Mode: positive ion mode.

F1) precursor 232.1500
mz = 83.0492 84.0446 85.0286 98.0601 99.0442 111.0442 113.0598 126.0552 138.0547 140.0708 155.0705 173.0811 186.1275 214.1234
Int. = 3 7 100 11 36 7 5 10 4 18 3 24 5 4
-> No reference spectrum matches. No confident formula. By mass alone: 84.0446 C4H6NO+. RT 2.0 min.

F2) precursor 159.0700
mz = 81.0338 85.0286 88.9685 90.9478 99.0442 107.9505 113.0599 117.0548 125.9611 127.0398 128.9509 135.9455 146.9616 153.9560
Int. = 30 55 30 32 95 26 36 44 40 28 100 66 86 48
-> Reads as inorganic or metal-containing ion. This scan alone may not settle the call. RT 1.4 min.

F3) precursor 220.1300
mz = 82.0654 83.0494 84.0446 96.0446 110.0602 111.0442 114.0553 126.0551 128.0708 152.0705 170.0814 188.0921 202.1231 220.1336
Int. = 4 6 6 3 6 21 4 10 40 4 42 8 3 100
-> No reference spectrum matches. Formula candidates: C8H18N3O4+ (97% of fragment height). If right, neutral C8H17N3O4, [M+H]+. If C8H18N3O4+: fragment formulas: 128.0708 C6H10NO2+, 126.0551 C6H8NO2+, 114.0553 C5H8NO2+, 111.0442 C6H7O2+, 110.0602 C6H8NO+, 96.0446 C5H6NO+, 84.0446 C4H6NO+, 83.0494 C5H7O+, 82.0654 C5H8N+. RT 1.4 min.

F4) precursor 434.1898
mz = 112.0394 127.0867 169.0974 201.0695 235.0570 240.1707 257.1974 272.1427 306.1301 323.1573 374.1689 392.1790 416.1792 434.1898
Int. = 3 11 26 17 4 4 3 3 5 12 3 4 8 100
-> Ion C17H32N5O4S2+, likely [M+H]+ of C17H31N5O4S2; structure open. Class: Carboxylic acids and derivatives. RT 1.1 min.
Fragment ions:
- 434.1898: C17H32N5O4S2+ (precursor)
- 416.1792: C17H30N5O3S2+ loss of H2O
- 392.1790: C15H30N5O3S2+ loss of C2H2O
- 374.1689: C15H28N5O2S2+ loss of C2H4O2
- 323.1573: C12H27N4O2S2+
- 306.1301: C12H24N3O2S2+
- 272.1427: C12H22N3O2S+
- 257.1974: C12H25N4O2+
- 240.1707: C12H22N3O2+
- 169.0974: C8H13N2O2+
- 127.0867: C6H11N2O+
- 112.0394: C5H6NO2+

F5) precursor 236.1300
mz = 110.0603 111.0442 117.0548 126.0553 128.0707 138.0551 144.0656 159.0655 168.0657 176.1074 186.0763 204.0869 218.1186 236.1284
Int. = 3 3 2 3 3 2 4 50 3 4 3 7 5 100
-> Ion formula probably C13H18NO3+. RT 1.1 min.

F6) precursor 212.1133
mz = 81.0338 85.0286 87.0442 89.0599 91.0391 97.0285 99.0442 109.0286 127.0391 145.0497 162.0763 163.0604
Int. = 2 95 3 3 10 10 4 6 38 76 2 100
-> [M+NH4]+ of C7H14O6; a weak lead is Methyl beta-galactoside, COC1OC(CO)C(O)C(O)C1O or something close to it. Class: Organooxygen compounds. RT 0.9 min.
Fragment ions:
- 163.0604: C6H11O5+ loss of CH7NO
- 145.0497: C6H9O4+ loss of CH9NO2
- 127.0391: C6H7O3+ loss of CH11NO3
- 109.0286: C6H5O2+
- 97.0285: C5H5O2+
- 91.0391: C3H7O3+
- 85.0286: C4H5O2+
Structure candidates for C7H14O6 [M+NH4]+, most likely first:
- Methyl beta-galactoside, COC1OC(CO)C(O)C(O)C1O (0.51)
- 1-(5-hydroxy-4-methoxy-1,3-dioxan-2-yl)ethane-1,2-diol, COC1OC(C(O)CO)OCC1O (0.11)
- not listed (0.38)

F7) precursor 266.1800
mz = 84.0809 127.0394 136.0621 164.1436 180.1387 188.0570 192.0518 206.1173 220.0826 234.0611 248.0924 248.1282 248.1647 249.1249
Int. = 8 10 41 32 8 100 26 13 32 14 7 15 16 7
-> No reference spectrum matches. No confident formula. RT 1.9 min.

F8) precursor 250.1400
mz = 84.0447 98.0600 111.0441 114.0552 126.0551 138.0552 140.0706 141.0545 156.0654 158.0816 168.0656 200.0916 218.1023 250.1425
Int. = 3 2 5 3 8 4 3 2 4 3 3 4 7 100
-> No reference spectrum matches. Formula candidates: C9H20N3O5+ (88% of fragment height). If right, neutral C9H19N3O5, [M+H]+. If C9H20N3O5+: main product ions: 168.0656 C8H10NO3+, 158.0816 C7H12NO3+, 156.0654 C7H10NO3+, 141.0545 C7H9O3+, 140.0706 C7H10NO2+, 138.0552 C7H8NO2+, 126.0551 C6H8NO2+, 114.0552 C5H8NO2+, 111.0441 C6H7O2+, 98.0600 C5H8NO+, 84.0447 C4H6NO+. RT 1.4 min.

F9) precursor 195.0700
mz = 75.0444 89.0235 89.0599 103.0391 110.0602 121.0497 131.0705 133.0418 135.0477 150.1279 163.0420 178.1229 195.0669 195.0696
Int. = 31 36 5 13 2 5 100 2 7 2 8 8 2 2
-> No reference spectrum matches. No confident formula. By mass alone: 131.0705 C6H11O3+, 103.0391 C4H7O3+, 89.0235 C3H5O3+, 75.0444 C3H7O2+. RT 1.9 min.

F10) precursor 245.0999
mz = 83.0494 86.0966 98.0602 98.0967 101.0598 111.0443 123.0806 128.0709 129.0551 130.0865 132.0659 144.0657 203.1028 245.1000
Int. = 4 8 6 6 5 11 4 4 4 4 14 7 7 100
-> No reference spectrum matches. No confident formula. By mass alone: 128.0709 C6H10NO2+, 101.0598 C5H9O2+, 98.0967 C6H12N+, 98.0602 C5H8NO+, 86.0966 C5H12N+, 83.0494 C5H7O+. Often a marker: 86.0966 (leucine or isoleucine immonium); isomers are possible. RT 1.2 min.

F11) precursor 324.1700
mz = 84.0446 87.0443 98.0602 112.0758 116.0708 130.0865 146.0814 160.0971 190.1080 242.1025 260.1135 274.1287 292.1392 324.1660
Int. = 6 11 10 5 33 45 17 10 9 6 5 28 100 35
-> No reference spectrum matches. No confident formula. By mass alone: 160.0971 C7H14NO3+, 146.0814 C6H12NO3+, 130.0865 C6H12NO2+, 116.0708 C5H10NO2+, 112.0758 C6H10NO+, 98.0602 C5H8NO+, 87.0443 C4H7O2+, 84.0446 C4H6NO+. RT 0.9 min.

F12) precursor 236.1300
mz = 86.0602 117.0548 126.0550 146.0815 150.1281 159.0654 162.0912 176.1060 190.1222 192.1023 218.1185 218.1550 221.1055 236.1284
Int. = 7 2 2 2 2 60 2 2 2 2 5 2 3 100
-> Ion C13H18NO3+, likely [M+H]+ of C13H17NO3; structure open. RT 1.9 min.

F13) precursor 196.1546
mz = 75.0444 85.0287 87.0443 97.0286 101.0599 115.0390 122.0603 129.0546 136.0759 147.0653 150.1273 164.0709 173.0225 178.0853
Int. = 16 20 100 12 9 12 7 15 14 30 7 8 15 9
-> Ion C8H22NO4+, likely [M+NH4]+ of C8H18O4; structure open. RT 1.1 min.
Fragment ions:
- 101.0599: C5H9O2+ loss of C3H13NO2
- 87.0443: C4H7O2+
- 85.0287: C4H5O2+
- 75.0444: C3H7O2+

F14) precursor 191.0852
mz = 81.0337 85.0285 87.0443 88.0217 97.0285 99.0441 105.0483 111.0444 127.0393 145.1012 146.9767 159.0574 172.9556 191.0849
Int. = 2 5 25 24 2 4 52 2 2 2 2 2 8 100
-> Ion C7H15N2O2S+, likely [M+H]+ of C7H14N2O2S; structure open. RT 1.7 min.
Fragment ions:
- 191.0849: C7H15N2O2S+ (precursor)
- 105.0483: C3H9N2S+ loss of C4H6O2
- 99.0441: C5H7O2+ loss of C2H8N2S
- 97.0285: C5H5O2+ loss of C2H10N2S
- 88.0217: C3H6NS+
- 87.0443: C4H7O2+
- 85.0285: C4H5O2+
- 81.0337: C5H5O+

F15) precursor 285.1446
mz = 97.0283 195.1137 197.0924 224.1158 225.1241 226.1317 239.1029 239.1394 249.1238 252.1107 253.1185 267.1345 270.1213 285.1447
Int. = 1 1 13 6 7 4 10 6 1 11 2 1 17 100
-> [M+H]+ of C13H20N2O5, probably Palythene, CC=CNC1=C(OC)C(=NCC(=O)O)CC(O)(CO)C1. Class: Carboxylic acids and derivatives. RT 0.9 min.
Fragment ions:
- 285.1447: C13H21N2O5+ (precursor)
- 270.1213: C12H18N2O5+•
- 267.1345: C13H19N2O4+ loss of H2O
- 253.1185: C12H17N2O4+ loss of CH4O
- 252.1107: C12H16N2O4+•
- 249.1238: C13H17N2O3+ loss of 2 H2O
- 239.1394: C12H19N2O3+ loss of CH2O2
- 239.1029: C11H15N2O4+ loss of C2H6O
- 226.1317: C11H18N2O3+•
- 225.1241: C11H17N2O3+ (piece *N=C1CC(O)(CO)CC(NC=CC)=C1OC)
- 224.1158: C11H16N2O3+•
- 197.0924: C9H13N2O3+ loss of C4H8O2
- 195.1137: C10H15N2O2+ loss of C3H6O3
- 97.0283: C5H5O2+
Structure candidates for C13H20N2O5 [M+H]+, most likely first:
- Palythene, CC=CNC1=C(OC)C(=NCC(=O)O)CC(O)(CO)C1 (0.76)
- not listed (0.24)

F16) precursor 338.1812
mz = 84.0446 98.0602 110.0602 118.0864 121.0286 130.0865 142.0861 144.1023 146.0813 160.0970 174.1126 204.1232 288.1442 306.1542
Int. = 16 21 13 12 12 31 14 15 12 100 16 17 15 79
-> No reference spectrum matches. No confident formula. Mass differences fit CH4O to 306.1542. By mass alone: 174.1126 C8H16NO3+, 160.0970 C7H14NO3+, 146.0813 C6H12NO3+, 144.1023 C7H14NO2+, 142.0861 C7H12NO2+, 130.0865 C6H12NO2+, 118.0864 C5H12NO2+, 110.0602 C6H8NO+, 98.0602 C5H8NO+, 84.0446 C4H6NO+. Often a marker: 84.0446 (glutamate or glutamine fragment); isomers are possible. RT 1.0 min.

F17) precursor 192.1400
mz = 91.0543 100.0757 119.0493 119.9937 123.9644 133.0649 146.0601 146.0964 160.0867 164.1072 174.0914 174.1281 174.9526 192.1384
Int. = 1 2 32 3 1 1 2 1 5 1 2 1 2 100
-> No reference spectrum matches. No confident formula. By mass alone: 100.0757 C5H10NO+. RT 1.6 min.

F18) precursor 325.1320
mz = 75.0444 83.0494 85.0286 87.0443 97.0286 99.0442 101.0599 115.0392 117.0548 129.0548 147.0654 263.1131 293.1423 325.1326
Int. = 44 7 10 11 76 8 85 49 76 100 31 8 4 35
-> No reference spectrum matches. Formula candidates: C13H25O7S+ (98% of fragment height). If right, neutral C13H24O7S, [M+H]+. If C13H25O7S+: assigned ions: 263.1131 C11H19O7+, 147.0654 C6H11O4+, 129.0548 C6H9O3+, 117.0548 C5H9O3+, 115.0392 C5H7O3+, 101.0599 C5H9O2+, 99.0442 C5H7O2+, 97.0286 C5H5O2+, 87.0443 C4H7O2+, 85.0286 C4H5O2+, 83.0494 C5H7O+, 75.0444 C3H7O2+. RT 0.9 min.

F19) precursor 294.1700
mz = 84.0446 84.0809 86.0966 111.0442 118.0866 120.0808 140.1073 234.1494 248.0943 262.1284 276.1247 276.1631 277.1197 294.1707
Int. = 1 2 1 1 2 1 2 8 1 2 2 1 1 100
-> Ion formula probably C16H24NO4+. RT 1.8 min.
Fragment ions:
- 294.1707: C16H24NO4+ (precursor)
- 234.1494: C14H20NO2+ loss of C2H4O2
- 140.1073: C8H14NO+
- 120.0808: C8H10N+
- 118.0866: C5H12NO2+
- 111.0442: C6H7O2+
- 86.0966: C5H12N+
- 84.0809: C5H10N+
- 84.0446: C4H6NO+

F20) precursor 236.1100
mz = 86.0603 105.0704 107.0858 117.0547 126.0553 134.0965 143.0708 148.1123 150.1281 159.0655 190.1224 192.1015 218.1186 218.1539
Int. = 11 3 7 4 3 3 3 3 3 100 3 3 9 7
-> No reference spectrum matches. No confident formula. By mass alone: 107.0858 C8H11+, 86.0603 C4H8NO+. RT 2.0 min.

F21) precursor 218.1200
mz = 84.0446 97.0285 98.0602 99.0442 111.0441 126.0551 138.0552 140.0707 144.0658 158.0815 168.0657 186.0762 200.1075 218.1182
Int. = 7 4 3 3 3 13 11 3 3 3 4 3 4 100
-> Ion formula probably C13H16NO2+. RT 1.2 min.
Fragment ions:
- 218.1182: C13H16NO2+ (precursor)
- 200.1075: C13H14NO+ loss of H2O
- 140.0707: C7H10NO2+ loss of C6H6
- 138.0552: C7H8NO2+ loss of C6H8
- 126.0551: C6H8NO2+ loss of C7H8
- 111.0441: C6H7O2+
- 99.0442: C5H7O2+
- 98.0602: C5H8NO+
- 97.0285: C5H5O2+
- 84.0446: C4H6NO+

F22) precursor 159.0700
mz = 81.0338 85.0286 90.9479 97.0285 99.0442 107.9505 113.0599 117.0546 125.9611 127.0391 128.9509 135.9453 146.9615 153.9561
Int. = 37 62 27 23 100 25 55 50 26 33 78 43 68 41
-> Reads as inorganic or metal-containing ion. This scan alone may not settle the call. RT 2.0 min.

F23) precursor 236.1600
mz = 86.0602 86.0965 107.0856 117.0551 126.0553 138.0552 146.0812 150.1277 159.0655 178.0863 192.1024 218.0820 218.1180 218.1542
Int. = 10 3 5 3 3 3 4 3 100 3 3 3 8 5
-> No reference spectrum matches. No confident formula. By mass alone: 86.0602 C4H8NO+. RT 2.0 min.

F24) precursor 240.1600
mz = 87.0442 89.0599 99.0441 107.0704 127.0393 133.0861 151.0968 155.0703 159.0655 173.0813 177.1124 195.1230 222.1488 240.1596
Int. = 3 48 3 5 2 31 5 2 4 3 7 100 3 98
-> Composition C13H22NO3+; not identified further. This scan alone may not settle the call. RT 1.8 min.

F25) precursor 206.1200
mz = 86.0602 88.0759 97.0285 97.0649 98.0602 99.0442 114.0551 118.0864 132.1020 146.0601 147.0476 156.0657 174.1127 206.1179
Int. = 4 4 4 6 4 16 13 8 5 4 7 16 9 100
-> Ion C12H16NO2+, likely [M+H]+ of C12H15NO2; structure open. RT 1.1 min.
Fragment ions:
- 206.1179: C12H16NO2+ (precursor)
- 146.0601: C9H8NO+ loss of C3H8O
- 118.0864: C5H12NO2+ loss of C7H4
- 114.0551: C5H8NO2+ loss of C7H8
- 99.0442: C5H7O2+
- 98.0602: C5H8NO+
- 97.0649: C6H9O+
- 97.0285: C5H5O2+
- 88.0759: C4H10NO+
- 86.0602: C4H8NO+

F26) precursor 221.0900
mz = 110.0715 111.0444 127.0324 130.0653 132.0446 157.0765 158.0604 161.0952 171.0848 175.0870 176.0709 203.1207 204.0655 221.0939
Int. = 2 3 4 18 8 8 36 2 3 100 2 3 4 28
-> Ion C11H13N2O3+, likely [M+H]+ of C11H12N2O3; structure open. Class: Carboxylic acids and derivatives. RT 1.8 min.
Fragment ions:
- 221.0939: C11H13N2O3+ (precursor)
- 204.0655: C11H10NO3+ loss of NH3
- 175.0870: C10H11N2O+ loss of CH2O2
- 158.0604: C10H8NO+ loss of CH5NO2
- 157.0765: C10H9N2+ loss of CH2O2 + H2O
- 132.0446: C8H6NO+ loss of C3H7NO2
- 130.0653: C9H8N+ loss of C2H5NO3
Structure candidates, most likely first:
- Oxindolylalanine, NC(CC1C(=O)Nc2ccccc21)C(=O)O as [M+H]+ (0.10)
- 2-hydroxy-tryptophan, NC(Cc1c(O)[nH]c2ccccc12)C(=O)O as [M+H]+ (0.06)
- NC(Cc1cccc(CC(=O)NO)c1)C(=O)O as [M+H-H2O]+ (0.03)
- not listed (0.81)

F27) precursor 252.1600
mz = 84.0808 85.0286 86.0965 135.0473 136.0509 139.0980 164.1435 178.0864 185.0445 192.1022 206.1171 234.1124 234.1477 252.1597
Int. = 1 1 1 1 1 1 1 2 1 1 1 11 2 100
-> Ion formula probably C14H22NO3+. This scan alone may not settle the call. RT 1.9 min.

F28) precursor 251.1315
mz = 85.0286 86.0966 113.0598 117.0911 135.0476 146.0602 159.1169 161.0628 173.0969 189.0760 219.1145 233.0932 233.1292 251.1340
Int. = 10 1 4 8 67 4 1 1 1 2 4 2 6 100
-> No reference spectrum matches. Formula candidates: C11H23O4S+ (48% of fragment height). By mass alone: 117.0911 C6H13O2+. RT 1.8 min.

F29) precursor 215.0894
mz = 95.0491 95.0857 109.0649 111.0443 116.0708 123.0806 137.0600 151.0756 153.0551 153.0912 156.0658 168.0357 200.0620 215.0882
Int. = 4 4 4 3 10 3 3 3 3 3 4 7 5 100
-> Ion formula probably C8H16NaO5+. This scan alone may not settle the call. RT 1.3 min.

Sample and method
Source given for the study: environmental samples
MS platform: Q Exactive
Sample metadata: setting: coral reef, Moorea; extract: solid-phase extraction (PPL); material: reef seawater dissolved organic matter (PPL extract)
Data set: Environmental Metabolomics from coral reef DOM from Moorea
